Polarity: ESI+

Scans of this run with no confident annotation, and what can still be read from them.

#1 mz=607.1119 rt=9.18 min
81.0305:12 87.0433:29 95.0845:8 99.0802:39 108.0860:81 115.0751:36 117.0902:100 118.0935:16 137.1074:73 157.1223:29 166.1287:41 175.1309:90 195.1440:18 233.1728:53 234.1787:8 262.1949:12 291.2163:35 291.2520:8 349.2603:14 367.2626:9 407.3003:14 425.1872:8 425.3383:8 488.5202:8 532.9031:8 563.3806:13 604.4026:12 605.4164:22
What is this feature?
Small ions: 157.1223 C9H17O2+, 137.1074 C8H13N2+, 95.0845 C7H11+, 87.0433 C4H7O2+.

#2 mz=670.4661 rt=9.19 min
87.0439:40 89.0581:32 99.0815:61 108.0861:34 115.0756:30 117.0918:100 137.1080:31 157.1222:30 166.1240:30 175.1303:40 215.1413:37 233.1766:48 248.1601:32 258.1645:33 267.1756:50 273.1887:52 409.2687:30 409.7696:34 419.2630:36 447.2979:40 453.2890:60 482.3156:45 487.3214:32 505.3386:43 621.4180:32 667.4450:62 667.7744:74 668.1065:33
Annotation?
Small ions: 157.1222 C9H17O2+, 115.0756 C6H11O2+, 87.0439 C4H7O2+.

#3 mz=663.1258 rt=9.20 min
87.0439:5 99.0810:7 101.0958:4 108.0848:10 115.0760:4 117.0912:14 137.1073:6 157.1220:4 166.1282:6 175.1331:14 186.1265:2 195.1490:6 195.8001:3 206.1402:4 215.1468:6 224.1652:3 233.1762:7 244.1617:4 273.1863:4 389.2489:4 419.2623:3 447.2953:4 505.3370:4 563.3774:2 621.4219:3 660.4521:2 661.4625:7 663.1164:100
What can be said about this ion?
Small ions: 157.1220 C9H17O2+, 137.1073 C8H13N2+, 117.0912 C6H13O2+, 99.0810 C6H11O+, 87.0439 C4H7O2+.

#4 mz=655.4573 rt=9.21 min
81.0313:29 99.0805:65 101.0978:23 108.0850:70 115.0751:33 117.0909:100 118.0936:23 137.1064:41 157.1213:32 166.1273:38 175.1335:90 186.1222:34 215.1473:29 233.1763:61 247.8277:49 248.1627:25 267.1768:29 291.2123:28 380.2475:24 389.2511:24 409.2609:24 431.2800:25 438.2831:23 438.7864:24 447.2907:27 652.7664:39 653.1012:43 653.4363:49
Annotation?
Small ions: 137.1064 C8H13N2+, 117.0909 C6H13O2+, 99.0805 C6H11O+.

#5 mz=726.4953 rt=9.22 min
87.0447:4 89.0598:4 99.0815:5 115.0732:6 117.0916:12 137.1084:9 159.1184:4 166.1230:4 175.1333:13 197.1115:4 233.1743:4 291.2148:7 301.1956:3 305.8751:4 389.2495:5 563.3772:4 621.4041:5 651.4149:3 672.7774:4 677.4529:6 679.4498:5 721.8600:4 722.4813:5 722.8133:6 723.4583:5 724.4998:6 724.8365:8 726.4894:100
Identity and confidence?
Small ions: 166.1230 C10H16NO+, 117.0916 C6H13O2+, 89.0598 C4H9O2+, 87.0447 C4H7O2+. Often a marker: 89.0598 (polyethylene glycol unit); isomers are possible.

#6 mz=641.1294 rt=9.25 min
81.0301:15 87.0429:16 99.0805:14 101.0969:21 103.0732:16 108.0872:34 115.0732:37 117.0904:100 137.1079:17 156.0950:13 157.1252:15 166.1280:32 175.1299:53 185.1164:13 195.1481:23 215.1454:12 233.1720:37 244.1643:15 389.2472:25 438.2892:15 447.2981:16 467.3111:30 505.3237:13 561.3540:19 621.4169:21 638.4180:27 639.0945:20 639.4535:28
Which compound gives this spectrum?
Small ions: 137.1079 C8H13N2+, 99.0805 C6H11O+, 87.0429 C4H7O2+.

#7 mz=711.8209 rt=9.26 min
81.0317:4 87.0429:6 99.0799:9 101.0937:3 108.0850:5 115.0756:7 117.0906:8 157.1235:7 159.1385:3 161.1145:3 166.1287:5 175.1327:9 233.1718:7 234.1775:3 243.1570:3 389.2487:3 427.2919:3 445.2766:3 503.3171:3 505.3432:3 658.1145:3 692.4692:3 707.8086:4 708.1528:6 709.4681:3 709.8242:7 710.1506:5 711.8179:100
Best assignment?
Small ions: 115.0756 C6H11O2+, 87.0429 C4H7O2+.

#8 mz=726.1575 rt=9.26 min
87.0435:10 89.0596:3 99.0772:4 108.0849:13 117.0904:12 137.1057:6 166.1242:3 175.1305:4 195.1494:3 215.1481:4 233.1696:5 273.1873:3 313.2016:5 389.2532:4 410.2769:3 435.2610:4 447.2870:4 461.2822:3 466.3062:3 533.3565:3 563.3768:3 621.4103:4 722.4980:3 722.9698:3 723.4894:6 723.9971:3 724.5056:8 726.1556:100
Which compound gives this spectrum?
Small ions: 89.0596 C4H9O2+, 87.0435 C4H7O2+. Often a marker: 89.0596 (polyethylene glycol unit); isomers are possible.

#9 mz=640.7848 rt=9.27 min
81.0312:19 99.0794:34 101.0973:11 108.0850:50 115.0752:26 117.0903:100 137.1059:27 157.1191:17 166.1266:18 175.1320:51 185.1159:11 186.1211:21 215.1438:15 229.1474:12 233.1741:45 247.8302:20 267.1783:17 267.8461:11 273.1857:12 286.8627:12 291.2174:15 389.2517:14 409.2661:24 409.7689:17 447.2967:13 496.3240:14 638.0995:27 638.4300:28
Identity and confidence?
Small ions: 115.0752 C6H11O2+.

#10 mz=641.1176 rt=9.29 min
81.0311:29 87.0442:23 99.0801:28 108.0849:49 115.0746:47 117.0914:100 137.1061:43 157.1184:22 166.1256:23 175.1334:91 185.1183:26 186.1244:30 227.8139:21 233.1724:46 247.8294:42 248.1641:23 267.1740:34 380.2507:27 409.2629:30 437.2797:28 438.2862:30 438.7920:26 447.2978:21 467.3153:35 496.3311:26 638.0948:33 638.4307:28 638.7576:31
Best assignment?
Small ions: 137.1061 C8H13N2+, 117.0914 C6H13O2+, 87.0442 C4H7O2+.

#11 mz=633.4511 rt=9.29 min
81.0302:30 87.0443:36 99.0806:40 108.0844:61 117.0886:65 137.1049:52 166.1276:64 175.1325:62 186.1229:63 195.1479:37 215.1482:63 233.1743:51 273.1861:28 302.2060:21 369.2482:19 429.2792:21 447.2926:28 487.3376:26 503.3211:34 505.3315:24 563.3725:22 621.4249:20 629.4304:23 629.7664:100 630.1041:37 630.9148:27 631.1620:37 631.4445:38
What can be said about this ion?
Small ions: 99.0806 C6H11O+, 87.0443 C4H7O2+.

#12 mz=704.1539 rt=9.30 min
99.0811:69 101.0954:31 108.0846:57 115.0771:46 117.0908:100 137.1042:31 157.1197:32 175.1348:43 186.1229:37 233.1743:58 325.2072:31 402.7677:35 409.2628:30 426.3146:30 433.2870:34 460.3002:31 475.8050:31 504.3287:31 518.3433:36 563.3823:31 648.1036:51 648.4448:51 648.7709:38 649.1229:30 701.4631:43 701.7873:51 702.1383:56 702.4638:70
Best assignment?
Small ions: 117.0908 C6H13O2+, 99.0811 C6H11O+.

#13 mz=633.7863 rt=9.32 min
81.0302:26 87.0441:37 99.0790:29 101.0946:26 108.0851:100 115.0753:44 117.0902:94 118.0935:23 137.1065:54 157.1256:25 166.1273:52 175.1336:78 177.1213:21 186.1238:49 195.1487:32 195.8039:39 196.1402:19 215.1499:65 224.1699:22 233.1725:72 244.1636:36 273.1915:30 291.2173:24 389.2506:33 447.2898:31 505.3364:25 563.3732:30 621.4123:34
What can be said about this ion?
Small ions: 137.1065 C8H13N2+, 115.0753 C6H11O2+, 87.0441 C4H7O2+.

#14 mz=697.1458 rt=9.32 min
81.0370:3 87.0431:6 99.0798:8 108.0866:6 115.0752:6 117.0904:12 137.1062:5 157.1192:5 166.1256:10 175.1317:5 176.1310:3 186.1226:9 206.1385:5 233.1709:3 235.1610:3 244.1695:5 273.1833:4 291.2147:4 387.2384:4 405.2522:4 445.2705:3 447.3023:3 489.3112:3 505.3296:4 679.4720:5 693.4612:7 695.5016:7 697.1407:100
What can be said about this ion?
Small ions: 137.1062 C8H13N2+, 115.0752 C6H11O2+, 87.0431 C4H7O2+.

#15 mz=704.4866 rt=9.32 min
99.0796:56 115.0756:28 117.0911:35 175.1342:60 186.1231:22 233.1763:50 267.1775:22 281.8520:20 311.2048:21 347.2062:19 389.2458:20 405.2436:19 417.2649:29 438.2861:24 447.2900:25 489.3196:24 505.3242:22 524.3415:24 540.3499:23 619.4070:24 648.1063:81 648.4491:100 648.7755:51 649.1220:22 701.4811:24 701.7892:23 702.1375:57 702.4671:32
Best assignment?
Small ions: 117.0911 C6H13O2+, 115.0756 C6H11O2+.
